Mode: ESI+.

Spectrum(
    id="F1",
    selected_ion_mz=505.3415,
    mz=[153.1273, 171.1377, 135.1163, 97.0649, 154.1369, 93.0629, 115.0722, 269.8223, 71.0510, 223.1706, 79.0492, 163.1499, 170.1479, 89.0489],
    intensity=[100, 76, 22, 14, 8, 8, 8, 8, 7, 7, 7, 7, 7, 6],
    ion=["C10H17O+", "C10H19O2+", "C10H15+", "C6H9O+", "", "", "", "", "C4H7O+", "C14H23O2+", "", "C12H19+", "", ""]
)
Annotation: [M+H]+ of C26H48O9; probably Rha-C10-C10, CCCCCCCC(CC(=O)O)OC(=O)CC(CCCCCCC)OC1OC(C)C(O)C(O)C1O or a near isomer. Class: Fatty Acyls. This scan alone may not settle the call. Eluted at 4.9 min.
Possible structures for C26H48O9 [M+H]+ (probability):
- Rha-C10-C10, CCCCCCCC(CC(=O)O)OC(=O)CC(CCCCCCC)OC1OC(C)C(O)C(O)C1O (0.75)
- not listed (0.25)

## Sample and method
Species: Pseudomonas aeruginosa
Instrument: microTOF LC
Sample: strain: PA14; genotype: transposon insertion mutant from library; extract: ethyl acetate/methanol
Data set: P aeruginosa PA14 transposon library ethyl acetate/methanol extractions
Keywords: proteomics
